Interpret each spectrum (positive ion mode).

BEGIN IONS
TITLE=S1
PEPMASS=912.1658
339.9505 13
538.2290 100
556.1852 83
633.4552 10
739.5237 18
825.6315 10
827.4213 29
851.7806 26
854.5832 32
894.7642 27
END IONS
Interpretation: Tentative composition C27H45N7O20P3S+. Retention time: 24.8 min.

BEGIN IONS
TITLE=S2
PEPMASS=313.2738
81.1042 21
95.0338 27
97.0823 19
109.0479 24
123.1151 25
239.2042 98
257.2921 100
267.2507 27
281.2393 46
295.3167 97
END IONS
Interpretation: Composition C19H37O3+; not identified further. A better scan would help confirm this. Some main peaks are unassigned, so the spectrum may be mixed. Retention time: 24.8 min.

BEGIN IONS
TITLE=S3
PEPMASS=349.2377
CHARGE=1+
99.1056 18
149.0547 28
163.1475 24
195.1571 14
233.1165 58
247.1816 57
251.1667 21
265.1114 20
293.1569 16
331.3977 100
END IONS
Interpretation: Tentative composition C21H33O4+. Some main peaks are unassigned, so the spectrum may be mixed. Retention time: 24.9 min.

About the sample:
Species: Homo sapiens
Instrument: LTQ Orbitrap Velos
Sample: time: 36 h; material: primary lung fibroblasts; method: lipidomics LC-MS/MS, positive mode, HSS T3, LTQ Orbitrap Velos; treatment: mock infection (no virus)
Data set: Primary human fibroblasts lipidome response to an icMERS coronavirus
